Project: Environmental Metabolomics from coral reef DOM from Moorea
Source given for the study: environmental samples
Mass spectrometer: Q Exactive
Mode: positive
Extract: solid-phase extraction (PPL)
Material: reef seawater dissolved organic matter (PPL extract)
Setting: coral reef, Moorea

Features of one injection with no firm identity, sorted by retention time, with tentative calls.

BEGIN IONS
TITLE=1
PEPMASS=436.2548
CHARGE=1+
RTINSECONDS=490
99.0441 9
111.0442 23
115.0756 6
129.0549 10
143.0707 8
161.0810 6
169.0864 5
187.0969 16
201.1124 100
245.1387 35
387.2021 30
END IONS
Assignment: Likely (AA-BD)2 linear, O=C(O)CCCCC(=O)OCCCCOC(=O)CCCCC(=O)OCCCCO or a close isomer (C20H34O9, [M+NH4]+).
Peak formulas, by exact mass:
- 99.0441 C5H7O2+
- 111.0442 C6H7O2+
- 115.0756 C6H11O2+
- 129.0549 C6H9O3+
- 143.0707 C7H11O3+
- 161.0810 C7H13O4+
- 169.0864 C9H13O3+
- 187.0969 C9H15O4+
- 201.1124 C10H17O4+
- 245.1387 C12H21O5+
- 387.2021 C19H31O8+ (CH7NO lost)

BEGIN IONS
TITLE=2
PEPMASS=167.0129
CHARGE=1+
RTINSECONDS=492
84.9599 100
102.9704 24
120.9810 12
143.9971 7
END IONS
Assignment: Likely inorganic or metal-containing ion.

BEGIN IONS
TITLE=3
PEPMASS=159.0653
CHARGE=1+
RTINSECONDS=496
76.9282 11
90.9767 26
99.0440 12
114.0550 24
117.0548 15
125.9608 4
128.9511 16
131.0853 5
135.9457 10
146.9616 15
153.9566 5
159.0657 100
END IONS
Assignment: Likely inorganic or metal-containing ion. A better scan would help confirm this.

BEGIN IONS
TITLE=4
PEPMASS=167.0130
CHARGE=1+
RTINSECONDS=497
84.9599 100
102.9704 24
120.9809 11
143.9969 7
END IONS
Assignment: Likely inorganic or metal-containing ion.

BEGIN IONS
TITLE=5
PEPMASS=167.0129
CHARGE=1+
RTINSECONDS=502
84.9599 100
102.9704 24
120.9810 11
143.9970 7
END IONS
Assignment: Likely inorganic or metal-containing ion.

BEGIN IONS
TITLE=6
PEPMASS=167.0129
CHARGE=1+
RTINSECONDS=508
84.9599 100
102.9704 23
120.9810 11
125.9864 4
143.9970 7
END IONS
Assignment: Likely inorganic or metal-containing ion.

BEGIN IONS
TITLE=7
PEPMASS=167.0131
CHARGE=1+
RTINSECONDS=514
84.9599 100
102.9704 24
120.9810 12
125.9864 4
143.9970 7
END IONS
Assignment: Likely inorganic or metal-containing ion.

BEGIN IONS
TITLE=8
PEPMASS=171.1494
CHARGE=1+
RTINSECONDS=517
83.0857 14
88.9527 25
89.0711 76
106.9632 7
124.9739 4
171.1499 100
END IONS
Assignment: Likely formula C9H18N2O ([M+H]+, ion C9H19N2O+). A better scan would help confirm this.
Peak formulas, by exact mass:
- 83.0857 C6H11+ (C3H8N2O lost)
- 89.0711 C3H9N2O+ (C6H10 lost)
- 171.1499 C9H19N2O+ precursor

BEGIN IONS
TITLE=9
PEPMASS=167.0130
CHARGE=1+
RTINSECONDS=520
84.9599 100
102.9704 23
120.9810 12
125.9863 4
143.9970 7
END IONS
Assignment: Likely inorganic or metal-containing ion.

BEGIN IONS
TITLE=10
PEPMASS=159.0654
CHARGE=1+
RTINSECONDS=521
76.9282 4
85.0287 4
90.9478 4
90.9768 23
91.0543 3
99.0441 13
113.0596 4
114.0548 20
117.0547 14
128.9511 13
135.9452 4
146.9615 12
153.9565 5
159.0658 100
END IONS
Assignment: Tentative composition C7H11O4+. This spectrum alone may not be enough to confirm it.

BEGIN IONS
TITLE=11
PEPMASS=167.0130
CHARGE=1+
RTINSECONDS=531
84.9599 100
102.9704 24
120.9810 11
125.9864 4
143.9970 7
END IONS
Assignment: Likely inorganic or metal-containing ion.

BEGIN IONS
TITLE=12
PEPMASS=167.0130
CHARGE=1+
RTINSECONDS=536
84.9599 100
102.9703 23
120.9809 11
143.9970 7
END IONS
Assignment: Likely inorganic or metal-containing ion.

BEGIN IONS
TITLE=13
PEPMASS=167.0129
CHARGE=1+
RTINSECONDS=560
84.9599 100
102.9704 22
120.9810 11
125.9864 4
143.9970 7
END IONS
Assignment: Likely inorganic or metal-containing ion.

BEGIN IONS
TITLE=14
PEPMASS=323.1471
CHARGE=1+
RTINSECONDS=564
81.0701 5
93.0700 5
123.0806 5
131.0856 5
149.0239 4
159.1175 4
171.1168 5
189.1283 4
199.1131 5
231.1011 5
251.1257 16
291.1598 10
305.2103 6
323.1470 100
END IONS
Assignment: Tentative composition C15H24NaO6+.
Peak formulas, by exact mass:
- 81.0701 C6H9+
- 93.0700 C7H9+
- 123.0806 C8H11O+
- 131.0856 C10H11+
- 149.0239 C8H5O3+
- 159.1175 C12H15+
- 171.1168 C13H15+
- 189.1283 C13H17O+
- 231.1011 C14H15O3+ (CH9NaO3 lost)
- 251.1257 C12H20NaO4+ (C3H4O2 lost)
- 323.1470 C15H24NaO6+ precursor

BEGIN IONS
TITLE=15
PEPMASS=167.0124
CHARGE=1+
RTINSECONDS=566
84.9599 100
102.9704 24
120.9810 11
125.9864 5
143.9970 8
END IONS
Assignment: Likely inorganic or metal-containing ion.
